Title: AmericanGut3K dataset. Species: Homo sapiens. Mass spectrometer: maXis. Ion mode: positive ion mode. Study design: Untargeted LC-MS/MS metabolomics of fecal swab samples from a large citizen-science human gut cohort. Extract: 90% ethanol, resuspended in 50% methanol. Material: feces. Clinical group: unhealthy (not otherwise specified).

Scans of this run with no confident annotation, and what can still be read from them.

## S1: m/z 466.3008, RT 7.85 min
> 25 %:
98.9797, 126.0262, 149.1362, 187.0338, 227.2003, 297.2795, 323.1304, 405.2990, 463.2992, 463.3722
Ion formula probably C26H44NO4S+. This scan alone may not settle the call.

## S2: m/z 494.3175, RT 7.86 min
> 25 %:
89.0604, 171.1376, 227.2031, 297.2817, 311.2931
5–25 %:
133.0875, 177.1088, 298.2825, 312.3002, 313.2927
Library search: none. Formula: undetermined. Fragments with one fitting formula: 133.0875 C6H13O3+, 89.0604 C4H9O2+. Possible markers: 133.0875 (polyethylene glycol unit), 89.0604 (polyethylene glycol unit).

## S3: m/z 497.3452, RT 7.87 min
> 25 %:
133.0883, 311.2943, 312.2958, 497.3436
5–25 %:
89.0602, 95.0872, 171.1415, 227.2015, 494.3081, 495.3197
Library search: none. Formula: undetermined. Fragments with one fitting formula: 89.0602 C4H9O2+. Possible markers: 89.0602 (polyethylene glycol unit).

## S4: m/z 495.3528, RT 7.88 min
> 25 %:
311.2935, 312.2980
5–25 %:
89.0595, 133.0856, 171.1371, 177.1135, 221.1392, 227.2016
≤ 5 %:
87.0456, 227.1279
Ion formula probably C24H52N2O6P+. This scan alone may not settle the call.

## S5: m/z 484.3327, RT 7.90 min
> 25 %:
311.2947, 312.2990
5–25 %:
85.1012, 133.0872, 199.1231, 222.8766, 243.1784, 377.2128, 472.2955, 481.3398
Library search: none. Formula: undetermined. Fragments with one fitting formula: 133.0872 C6H13O3+, 85.1012 C6H13+.

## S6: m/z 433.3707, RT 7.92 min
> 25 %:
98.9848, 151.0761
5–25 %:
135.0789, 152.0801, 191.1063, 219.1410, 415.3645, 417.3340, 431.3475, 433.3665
C28H49O3+; most likely C28H48O3 as [M+H]+. No structure assigned. This scan alone may not settle the call. Confidence 0.71.
Fragment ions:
- 151.0761 C9H11O2+
- 191.1063 C12H15O2+
- 433.3665 C28H49O3+ (precursor)

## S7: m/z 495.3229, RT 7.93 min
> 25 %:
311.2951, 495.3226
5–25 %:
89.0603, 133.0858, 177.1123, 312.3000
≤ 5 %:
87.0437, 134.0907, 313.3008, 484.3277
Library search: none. Formula: undetermined. Fragments with one fitting formula: 89.0603 C4H9O2+, 87.0437 C4H7O2+. Possible markers: 89.0603 (polyethylene glycol unit).

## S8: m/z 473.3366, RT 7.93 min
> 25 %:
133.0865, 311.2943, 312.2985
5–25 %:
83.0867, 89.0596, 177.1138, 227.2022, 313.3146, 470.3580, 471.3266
Ion formula probably C28H45N2O4+. This scan alone may not settle the call. Confidence 0.80.
Fragment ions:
- 83.0867 C6H11+
- 227.2022 C14H27O2+
- 311.2943 C20H39O2+
